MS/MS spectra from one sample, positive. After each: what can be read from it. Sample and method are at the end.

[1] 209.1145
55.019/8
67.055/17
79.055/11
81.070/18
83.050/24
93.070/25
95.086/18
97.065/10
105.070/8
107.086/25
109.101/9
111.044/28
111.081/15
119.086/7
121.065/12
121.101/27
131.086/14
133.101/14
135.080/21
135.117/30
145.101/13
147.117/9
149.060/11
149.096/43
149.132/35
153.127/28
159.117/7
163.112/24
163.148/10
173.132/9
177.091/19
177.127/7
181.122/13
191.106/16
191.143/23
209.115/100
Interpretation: C10H18NaO3+; most likely C10H18O3 as [M+Na]+. No structure assigned. A better scan would help confirm this. (p = 0.71). RT = 6.7 min

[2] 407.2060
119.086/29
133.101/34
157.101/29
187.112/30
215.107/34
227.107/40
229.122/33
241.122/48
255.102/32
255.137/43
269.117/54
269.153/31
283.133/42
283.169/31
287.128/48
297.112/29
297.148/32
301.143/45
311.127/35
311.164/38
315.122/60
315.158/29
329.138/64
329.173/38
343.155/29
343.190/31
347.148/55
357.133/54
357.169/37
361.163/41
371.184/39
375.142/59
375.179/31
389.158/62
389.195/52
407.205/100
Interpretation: C22H31O7+; most likely C22H30O7 as [M+H]+. No structure assigned. RT = 6.8 min

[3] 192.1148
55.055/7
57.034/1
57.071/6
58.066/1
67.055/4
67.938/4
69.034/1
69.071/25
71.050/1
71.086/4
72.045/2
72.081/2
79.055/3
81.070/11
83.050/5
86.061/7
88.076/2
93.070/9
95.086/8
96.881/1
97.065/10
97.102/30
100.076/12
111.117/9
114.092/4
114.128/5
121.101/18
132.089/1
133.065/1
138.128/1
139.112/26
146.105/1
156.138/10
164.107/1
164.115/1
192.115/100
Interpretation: Losses from the precursor: HCl to 156.138. Fragments with one fitting formula: 156.138 C9H18NO+, 139.112 C9H15O+, 121.101 C9H13+, 100.076 C5H10NO+, 97.102 C7H13+, 97.065 C6H9O+, 93.070 C7H9+, 81.070 C6H9+. No formula scored well. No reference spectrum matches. RT = 6.8 min

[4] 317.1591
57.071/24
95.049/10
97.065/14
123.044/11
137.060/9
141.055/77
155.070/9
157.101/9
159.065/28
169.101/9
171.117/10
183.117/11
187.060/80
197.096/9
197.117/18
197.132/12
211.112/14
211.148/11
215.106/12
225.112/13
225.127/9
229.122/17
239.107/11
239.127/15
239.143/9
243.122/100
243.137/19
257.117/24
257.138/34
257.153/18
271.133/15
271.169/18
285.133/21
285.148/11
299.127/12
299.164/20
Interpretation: Losses from the precursor: CH4O to 285.133, C2H4O2 to 257.138. C15H25O7+; most likely C15H24O7 as [M+H]+. No structure assigned. (p = 0.74). RT = 6.9 min

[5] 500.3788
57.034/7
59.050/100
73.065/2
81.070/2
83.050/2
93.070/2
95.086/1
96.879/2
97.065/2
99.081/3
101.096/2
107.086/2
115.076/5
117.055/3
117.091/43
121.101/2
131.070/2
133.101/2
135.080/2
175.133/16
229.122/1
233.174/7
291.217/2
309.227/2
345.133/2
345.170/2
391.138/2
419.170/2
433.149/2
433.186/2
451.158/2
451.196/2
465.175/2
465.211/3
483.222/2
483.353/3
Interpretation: Likely PPG (8), CC(O)COC(C)COC(C)COC(C)COC(C)COC(C)COC(C)COC(C)CO (C24H50O9, [M+NH4]+). Likely class: Organooxygen compounds. (p = 0.70). RT = 6.9 min.
Ranked candidates for C24H50O9 [M+NH4]+: 0.70 PPG (8), CC(O)COC(C)COC(C)COC(C)COC(C)COC(C)COC(C)COC(C)CO; 0.06 CC(O)COC(C)COC(C)COC(C)COCC(C)OCC(C)OCC(C)OCC(C)O; 0.24 other

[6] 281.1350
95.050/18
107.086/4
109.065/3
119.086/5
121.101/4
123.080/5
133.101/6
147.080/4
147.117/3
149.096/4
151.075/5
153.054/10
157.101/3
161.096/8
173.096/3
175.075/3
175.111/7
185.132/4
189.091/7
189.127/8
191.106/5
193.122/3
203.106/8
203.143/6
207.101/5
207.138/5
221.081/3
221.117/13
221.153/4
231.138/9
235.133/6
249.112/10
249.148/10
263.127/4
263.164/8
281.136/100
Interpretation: Best ion formula, uncertain: C13H22NaO5+. This ion alone may not settle the call. (p = 0.87). RT = 6.9 min

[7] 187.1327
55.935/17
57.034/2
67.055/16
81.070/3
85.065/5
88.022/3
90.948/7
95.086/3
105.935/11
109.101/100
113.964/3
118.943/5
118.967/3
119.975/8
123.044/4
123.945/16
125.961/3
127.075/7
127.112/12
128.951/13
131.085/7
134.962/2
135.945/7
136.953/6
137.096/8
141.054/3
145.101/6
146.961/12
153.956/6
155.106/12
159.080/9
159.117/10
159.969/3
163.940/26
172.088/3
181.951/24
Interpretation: Losses from the precursor: CH4O to 155.106, C2H4O2 to 127.112. C10H19O3+; most likely C10H18O3 as [M+H]+. No structure assigned. (p = 0.88). RT = 6.9 min

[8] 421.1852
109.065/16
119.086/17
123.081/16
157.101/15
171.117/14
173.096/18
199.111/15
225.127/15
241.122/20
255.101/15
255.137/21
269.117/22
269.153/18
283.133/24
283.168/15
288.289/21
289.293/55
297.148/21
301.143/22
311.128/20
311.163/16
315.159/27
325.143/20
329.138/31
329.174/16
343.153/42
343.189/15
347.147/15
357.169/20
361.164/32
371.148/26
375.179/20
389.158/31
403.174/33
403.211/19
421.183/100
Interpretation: Losses from the precursor: C6H12O6 to 241.122. Fragments with one fitting formula: 173.096 C12H13O+, 171.117 C13H15+, 157.101 C12H13+, 123.081 C8H11O+, 119.086 C9H11+, 109.065 C7H9O+. No formula scored well. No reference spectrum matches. RT = 7.0 min

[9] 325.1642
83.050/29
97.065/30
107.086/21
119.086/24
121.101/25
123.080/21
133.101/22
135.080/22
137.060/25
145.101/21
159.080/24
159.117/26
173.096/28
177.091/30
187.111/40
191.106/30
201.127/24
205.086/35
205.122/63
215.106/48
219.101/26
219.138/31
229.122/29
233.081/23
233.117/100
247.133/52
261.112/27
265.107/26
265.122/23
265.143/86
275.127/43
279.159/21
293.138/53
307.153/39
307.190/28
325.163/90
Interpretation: Losses from the precursor: H2O to 307.153, CH4O to 293.138, CH2O2 to 279.159, C2H4O2 to 265.143. Fragments with one fitting formula: 173.096 C12H13O+, 135.080 C9H11O+, 133.101 C10H13+, 121.101 C9H13+, 119.086 C9H11+, 107.086 C8H11+, 97.065 C6H9O+, 83.050 C5H7O+. No formula scored well. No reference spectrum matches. RT = 7.1 min

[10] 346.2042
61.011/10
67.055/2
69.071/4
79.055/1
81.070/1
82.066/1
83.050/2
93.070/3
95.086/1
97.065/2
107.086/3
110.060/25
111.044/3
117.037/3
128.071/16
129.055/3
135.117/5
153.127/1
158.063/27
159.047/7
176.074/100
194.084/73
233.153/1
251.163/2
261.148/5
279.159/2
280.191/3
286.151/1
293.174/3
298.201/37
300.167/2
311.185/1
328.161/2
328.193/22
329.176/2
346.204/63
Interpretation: Losses from the precursor: CH4S to 298.201. Best ion formula, uncertain: C17H32NO4S+. (p = 0.87). RT = 7.1 min

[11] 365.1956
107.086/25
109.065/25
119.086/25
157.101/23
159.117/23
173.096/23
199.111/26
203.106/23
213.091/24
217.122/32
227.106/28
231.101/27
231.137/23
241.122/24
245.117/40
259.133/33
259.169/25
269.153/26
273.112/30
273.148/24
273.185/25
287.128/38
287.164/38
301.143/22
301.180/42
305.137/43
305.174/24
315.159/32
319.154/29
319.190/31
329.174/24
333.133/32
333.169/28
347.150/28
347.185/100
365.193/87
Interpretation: Losses from the precursor: C2H6O to 319.154, C2H4O2 to 305.174, CH2O2 + H2O to 301.180. Fragments with one fitting formula: 173.096 C12H13O+, 157.101 C12H13+, 119.086 C9H11+, 109.065 C7H9O+, 107.086 C8H11+. No formula scored well. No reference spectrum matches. RT = 7.2 min

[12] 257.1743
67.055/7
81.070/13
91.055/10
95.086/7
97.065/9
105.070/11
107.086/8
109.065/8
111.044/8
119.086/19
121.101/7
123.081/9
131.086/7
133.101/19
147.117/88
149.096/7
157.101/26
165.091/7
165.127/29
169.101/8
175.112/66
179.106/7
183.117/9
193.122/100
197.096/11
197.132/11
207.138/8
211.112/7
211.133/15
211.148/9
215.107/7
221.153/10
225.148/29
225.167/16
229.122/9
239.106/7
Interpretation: Losses from the precursor: CH4O to 225.148, 2 H2O to 221.153, C2H6O to 211.133. C14H25O4+; most likely C14H24O4 as [M+H]+. No structure assigned. (p = 0.82). RT = 7.2 min

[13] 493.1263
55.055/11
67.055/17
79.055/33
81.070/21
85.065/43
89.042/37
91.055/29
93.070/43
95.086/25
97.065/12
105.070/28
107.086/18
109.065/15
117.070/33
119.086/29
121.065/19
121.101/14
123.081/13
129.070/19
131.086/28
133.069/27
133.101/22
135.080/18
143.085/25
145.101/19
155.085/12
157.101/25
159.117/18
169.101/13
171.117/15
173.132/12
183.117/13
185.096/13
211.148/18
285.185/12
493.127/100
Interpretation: Fragments with one fitting formula: 131.086 C10H11+, 119.086 C9H11+, 117.070 C9H9+, 105.070 C8H9+, 93.070 C7H9+, 91.055 C7H7+, 85.065 C5H9O+, 79.055 C6H7+. Commonly read as 91.055 (benzyl or tropylium), though other structures fit. Tentative formulas, best first: C22H25N2O9S+ 0.11. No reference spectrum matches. RT = 7.2 min

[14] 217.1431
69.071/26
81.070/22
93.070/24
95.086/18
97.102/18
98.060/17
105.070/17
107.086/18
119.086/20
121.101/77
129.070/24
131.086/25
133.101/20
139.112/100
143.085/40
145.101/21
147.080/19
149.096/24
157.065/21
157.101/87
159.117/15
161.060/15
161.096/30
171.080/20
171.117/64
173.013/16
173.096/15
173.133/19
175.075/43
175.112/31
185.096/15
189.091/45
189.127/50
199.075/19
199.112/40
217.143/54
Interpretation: C11H21O4+; most likely C11H20O4 as [M+H]+. No structure assigned. RT = 7.3 min

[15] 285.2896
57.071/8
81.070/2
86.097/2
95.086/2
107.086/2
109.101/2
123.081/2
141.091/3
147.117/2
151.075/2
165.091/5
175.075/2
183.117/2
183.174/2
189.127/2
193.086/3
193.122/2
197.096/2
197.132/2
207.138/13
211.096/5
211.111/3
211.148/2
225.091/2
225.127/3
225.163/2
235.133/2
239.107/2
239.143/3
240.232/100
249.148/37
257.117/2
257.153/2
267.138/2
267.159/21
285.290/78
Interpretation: Losses from the precursor: C2H7N to 240.232. [M+H]+ of C17H36N2O; a weak lead is N-[3-(Dimethylamino)propyl]dodecanamide, CCCCCCCCCCCC(=O)NCCCN(C)C or something close to it. (p = 0.53). RT = 7.3 min.
Ranked candidates for C17H36N2O [M+H]+: 0.53 N-[3-(Dimethylamino)propyl]dodecanamide, CCCCCCCCCCCC(=O)NCCCN(C)C; 0.47 other

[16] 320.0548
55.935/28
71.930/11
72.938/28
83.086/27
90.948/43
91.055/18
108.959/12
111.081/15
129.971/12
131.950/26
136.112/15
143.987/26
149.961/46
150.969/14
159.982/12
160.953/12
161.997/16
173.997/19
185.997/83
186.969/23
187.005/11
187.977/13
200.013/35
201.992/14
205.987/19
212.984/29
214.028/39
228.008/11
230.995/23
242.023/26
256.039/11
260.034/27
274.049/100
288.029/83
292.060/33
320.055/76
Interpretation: Likely iron adduct ion: FeC11H20O7+. (p = 0.84). RT = 7.3 min

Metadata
Source given for the study: environmental samples
Material: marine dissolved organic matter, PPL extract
Extract: PPL solid-phase extraction
Method: laboratory 9
Title: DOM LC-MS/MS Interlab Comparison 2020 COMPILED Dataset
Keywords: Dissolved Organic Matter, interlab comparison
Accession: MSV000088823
